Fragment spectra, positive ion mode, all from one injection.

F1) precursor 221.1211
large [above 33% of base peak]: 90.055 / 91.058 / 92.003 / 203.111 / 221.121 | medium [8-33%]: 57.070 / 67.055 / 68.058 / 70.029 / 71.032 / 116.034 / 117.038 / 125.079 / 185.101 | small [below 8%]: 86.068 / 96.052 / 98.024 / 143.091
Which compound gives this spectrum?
Ion formula C9H18NO5+; adduct and structure open. The selected precursor is its M+1 isotope peak. It comes off at 1.7 min. Energy setting: 53.

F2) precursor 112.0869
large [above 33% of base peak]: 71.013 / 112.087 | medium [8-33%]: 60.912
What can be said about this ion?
Best ion formula, uncertain: C5H10N3+. Another ion of the same compound would help confirm this. Some main peaks are unassigned, so the spectrum may be mixed. It comes off at 2.5 min. Energy setting: 53.

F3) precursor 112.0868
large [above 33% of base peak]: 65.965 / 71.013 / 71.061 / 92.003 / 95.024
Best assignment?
Best ion formula, uncertain: C5H10N3+. Some main peaks are unassigned, so the spectrum may be mixed. It comes off at 4.2 min. Energy setting: 53.

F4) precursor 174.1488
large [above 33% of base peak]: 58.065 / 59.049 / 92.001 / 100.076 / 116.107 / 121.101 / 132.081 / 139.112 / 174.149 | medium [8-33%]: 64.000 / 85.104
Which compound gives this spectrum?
Ion formula C9H20NO2+; adduct and structure open. It comes off at 6.0 min. Energy setting: 53.
Assigned peaks: m/z 174.149 precursor; m/z 139.112 C9H15O+ loss of H2O + NH3; m/z 121.101 C9H13+ loss of 2 H2O + NH3; m/z 116.107 C6H14NO+ loss of C3H6O; m/z 100.076 C5H10NO+ loss of C4H10O; m/z 59.049 C3H7O+ loss of C6H13NO; m/z 58.065 C3H8N+ loss of C6H12O2

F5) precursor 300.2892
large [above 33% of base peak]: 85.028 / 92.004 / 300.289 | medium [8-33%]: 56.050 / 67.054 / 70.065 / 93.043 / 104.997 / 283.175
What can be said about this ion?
Best ion formula, uncertain: C18H38NO2+. It comes off at 6.1 min. Energy setting: 53.
Assigned peaks: m/z 300.289 precursor; m/z 85.028 C4H5O2+; m/z 67.054 C5H7+

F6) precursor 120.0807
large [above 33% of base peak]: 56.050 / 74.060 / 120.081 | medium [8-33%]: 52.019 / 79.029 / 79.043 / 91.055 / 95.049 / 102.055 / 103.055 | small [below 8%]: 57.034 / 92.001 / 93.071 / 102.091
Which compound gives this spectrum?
Ion formula C8H10N+; adduct and structure open. Possibly formed in the source. The spectrum may be mixed. It comes off at 13.6 min. Energy setting: 53.

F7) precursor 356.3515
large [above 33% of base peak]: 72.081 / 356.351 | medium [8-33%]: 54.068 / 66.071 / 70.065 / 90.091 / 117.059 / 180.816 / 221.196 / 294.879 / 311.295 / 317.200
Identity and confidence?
Losses from the precursor: C2H7N to 311.295. Fragments with one fitting formula: 90.091 C4H12NO+, 72.081 C4H10N+, 70.065 C4H8N+. Commonly read as 70.065 (proline immonium), though other structures fit. Ranked ion formulas (unconfirmed): C22H46NO2+ (48% of fragment height). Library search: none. It comes off at 18.3 min. Energy setting: 53.

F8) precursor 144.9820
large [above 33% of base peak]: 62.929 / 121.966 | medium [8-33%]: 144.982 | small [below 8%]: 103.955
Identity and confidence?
Likely inorganic or metal-containing ion. It comes off at 18.7 min. Energy setting: 53.

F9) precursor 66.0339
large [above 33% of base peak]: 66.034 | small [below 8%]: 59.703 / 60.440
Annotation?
Best ion formula, uncertain: C4H4N+. Another ion of the same compound would help confirm this. It comes off at 18.7 min. Energy setting: 53.

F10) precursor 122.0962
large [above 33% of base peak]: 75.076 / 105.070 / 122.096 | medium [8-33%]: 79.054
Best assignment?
Ion formula C8H12N+; adduct and structure open. The spectrum may be mixed. It comes off at 18.8 min. Energy setting: 53.

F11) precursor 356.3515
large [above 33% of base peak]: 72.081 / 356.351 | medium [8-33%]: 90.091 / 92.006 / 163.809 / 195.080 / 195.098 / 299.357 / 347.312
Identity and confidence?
Likely formula C22H45NO2 ([M+H]+, ion C22H46NO2+). Class: Fatty Acyls. This scan alone may not settle the call. It comes off at 18.9 min. Energy setting: 53.
Assigned peaks: m/z 356.351 precursor; m/z 90.091 C4H12NO+; m/z 72.081 C4H10N+
Chance of each structure for C22H45NO2 [M+H]+: 2-(dimethylamino)ethyl octadecanoate, CCCCCCCCCCCCCCCCCC(=O)OCCN(C)C: 0.26; 1-(dimethylamino)ethyl octadecanoate, CCCCCCCCCCCCCCCCCC(=O)OC(C)N(C)C: 0.04; not listed: 0.70

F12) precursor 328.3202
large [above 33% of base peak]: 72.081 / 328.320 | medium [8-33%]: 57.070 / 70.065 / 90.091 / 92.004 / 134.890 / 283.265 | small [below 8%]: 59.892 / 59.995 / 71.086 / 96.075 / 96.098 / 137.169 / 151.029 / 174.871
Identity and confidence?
Fragments with one fitting formula: 90.091 C4H12NO+, 72.081 C4H10N+, 71.086 C5H11+, 70.065 C4H8N+, 57.070 C4H9+. Commonly read as 70.065 (proline immonium), though other structures fit. Ranked ion formulas (unconfirmed): C20H42NO2+ (44% of fragment height). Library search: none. It comes off at 18.9 min. Energy setting: 53.

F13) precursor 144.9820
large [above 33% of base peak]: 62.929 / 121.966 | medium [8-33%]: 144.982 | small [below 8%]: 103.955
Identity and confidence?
Likely inorganic or metal-containing ion. It comes off at 19.1 min. Energy setting: 53.

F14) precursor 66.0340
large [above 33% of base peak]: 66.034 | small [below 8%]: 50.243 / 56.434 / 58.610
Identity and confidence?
Best ion formula, uncertain: C4H4N+. Another ion of the same compound would help confirm this. It comes off at 19.1 min. Energy setting: 53.

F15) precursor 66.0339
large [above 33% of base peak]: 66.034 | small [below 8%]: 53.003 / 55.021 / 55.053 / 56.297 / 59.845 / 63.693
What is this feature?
Best ion formula, uncertain: C4H4N+. Another ion of the same compound would help confirm this. It comes off at 19.6 min. Energy setting: 53.

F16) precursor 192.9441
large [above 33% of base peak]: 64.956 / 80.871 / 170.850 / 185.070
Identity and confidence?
Likely inorganic or metal-containing ion. It comes off at 19.9 min. Energy setting: 53.

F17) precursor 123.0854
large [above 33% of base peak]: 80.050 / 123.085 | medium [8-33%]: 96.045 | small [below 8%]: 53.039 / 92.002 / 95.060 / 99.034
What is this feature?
Formula: undetermined. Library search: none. The spectrum may be mixed. It comes off at 20.3 min. Energy setting: 53.

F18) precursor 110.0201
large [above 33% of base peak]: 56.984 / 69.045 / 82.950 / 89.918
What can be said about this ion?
Likely inorganic or metal-containing ion. It comes off at 28.2 min. Energy setting: 53.

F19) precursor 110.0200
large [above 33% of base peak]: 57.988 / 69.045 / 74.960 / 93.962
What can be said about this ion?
Likely inorganic or metal-containing ion. It comes off at 28.6 min. Energy setting: 53.

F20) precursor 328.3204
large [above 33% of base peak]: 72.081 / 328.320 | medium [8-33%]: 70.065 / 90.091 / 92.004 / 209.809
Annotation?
Likely formula C20H41NO2 ([M+H]+, ion C20H42NO2+). It comes off at 30.6 min. Energy setting: 53.
Assigned peaks: m/z 328.320 precursor; m/z 90.091 C4H12NO+; m/z 72.081 C4H10N+; m/z 70.065 C4H8N+
Chance of each structure for C20H41NO2 [M+H]+: 1-(dimethylamino)ethyl hexadecanoate, CCCCCCCCCCCCCCCC(=O)OC(C)N(C)C: 0.12; 2-(dimethylamino)ethyl hexadecanoate, CCCCCCCCCCCCCCCC(=O)OCCN(C)C: 0.07; not listed: 0.81

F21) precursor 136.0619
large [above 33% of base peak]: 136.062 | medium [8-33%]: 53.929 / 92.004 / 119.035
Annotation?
Ion formula C5H6N5+; adduct and structure open. It comes off at 32.5 min. Energy setting: 53.

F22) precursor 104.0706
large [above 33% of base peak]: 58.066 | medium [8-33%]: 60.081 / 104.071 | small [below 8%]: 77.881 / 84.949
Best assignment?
Likely formula C4H9NO2 ([M+H]+, ion C4H10NO2+). Class: Carboxylic acids and derivatives. The spectrum may be mixed. It comes off at 32.8 min. Energy setting: 53.
Assigned peaks: m/z 104.071 precursor; m/z 60.081 C3H10N+ loss of CO2; m/z 58.066 C3H8N+ loss of CH2O2
Chance of each structure for C4H9NO2 [M+H]+: Dimethylglycine, CN(C)CC(=O)O: 0.30; N-Ethylglycine, CCNCC(=O)O: 0.09; 3-amino-1-hydroxybutan-2-one, CC(N)C(=O)CO: 0.05; not listed: 0.56

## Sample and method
Instrument: Thermo Q Exactive Orbitrap
Run type: pooled QC
Sample: sample source: Quality Control; treatment group: Quality Control; material: Duodenum; chromatography: HILIC; Merck SeQuant ZIC-HILIC (150 x 2.1 mm, 5 µm)
Title: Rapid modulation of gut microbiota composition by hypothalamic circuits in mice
